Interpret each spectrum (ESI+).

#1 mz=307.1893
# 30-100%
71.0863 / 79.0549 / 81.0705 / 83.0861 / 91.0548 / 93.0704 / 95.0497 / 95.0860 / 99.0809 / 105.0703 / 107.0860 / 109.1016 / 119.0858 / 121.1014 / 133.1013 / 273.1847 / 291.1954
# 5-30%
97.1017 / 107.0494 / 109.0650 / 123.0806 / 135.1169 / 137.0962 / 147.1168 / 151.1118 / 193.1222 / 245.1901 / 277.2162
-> Ion formula C18H27O4+; adduct and structure open. Observed at 711 s.
Assigned peaks: 71.0863 C5H11+ | 79.0549 C6H7+ | 81.0705 C6H9+ | 83.0861 C6H11+ | 91.0548 C7H7+ | 93.0704 C7H9+ | 95.0497 C6H7O+ | 95.0860 C7H11+ | 97.1017 C7H13+ | 99.0809 C6H11O+ | 105.0703 C8H9+ | 107.0494 C7H7O+ | 107.0860 C8H11+ | 109.0650 C7H9O+ | 109.1016 C8H13+ | 119.0858 C9H11+ | 121.1014 C9H13+ | 123.0806 C8H11O+ | 133.1013 C10H13+ | 135.1169 C10H15+ | 137.0962 C9H13O+ | 147.1168 C11H15+ | 151.1118 C10H15O+ | 193.1222 C12H17O2+ | 245.1901 C17H25O+ loss of CH2O3

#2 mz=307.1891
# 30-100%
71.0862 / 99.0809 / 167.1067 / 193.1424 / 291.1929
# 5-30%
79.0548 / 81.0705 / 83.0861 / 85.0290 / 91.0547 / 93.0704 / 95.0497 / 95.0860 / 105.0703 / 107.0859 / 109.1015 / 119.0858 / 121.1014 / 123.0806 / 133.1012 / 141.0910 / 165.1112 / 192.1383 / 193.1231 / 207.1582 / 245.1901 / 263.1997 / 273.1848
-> Tentative composition C18H27O4+. This scan alone may not settle the call. Observed at 716 s.
Assigned peaks: 71.0862 C5H11+ | 79.0548 C6H7+ | 81.0705 C6H9+ | 83.0861 C6H11+ | 85.0290 C4H5O2+ | 91.0547 C7H7+ | 93.0704 C7H9+ | 95.0497 C6H7O+ | 95.0860 C7H11+ | 99.0809 C6H11O+ | 105.0703 C8H9+ | 107.0859 C8H11+ | 109.1015 C8H13+ | 119.0858 C9H11+ | 121.1014 C9H13+ | 123.0806 C8H11O+ | 133.1012 C10H13+ | 141.0910 C8H13O2+ | 167.1067 C10H15O2+ | 193.1231 C12H17O2+ | 245.1901 C17H25O+ loss of CH2O3

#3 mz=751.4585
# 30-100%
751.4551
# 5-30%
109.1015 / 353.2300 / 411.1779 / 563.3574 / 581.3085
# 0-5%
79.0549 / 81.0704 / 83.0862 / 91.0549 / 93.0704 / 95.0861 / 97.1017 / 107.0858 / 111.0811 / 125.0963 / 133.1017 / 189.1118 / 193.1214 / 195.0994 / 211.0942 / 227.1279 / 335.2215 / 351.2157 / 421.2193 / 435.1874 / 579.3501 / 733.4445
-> Fragments with one fitting formula: 133.1017 C10H13+, 125.0963 C8H13O+, 111.0811 C7H11O+, 109.1015 C8H13+, 107.0858 C8H11+, 97.1017 C7H13+, 95.0861 C7H11+, 93.0704 C7H9+, 91.0549 C7H7+, 81.0704 C6H9+, 79.0549 C6H7+. Observed at 713 s.

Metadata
MS platform: Q Exactive
Extract: ethyl acetate
Medium: OBA agar
Run type: medium control
Title: Streptomyces scabiei 87.22 MYMm/YMSm/OBA positive and negative ionization mode
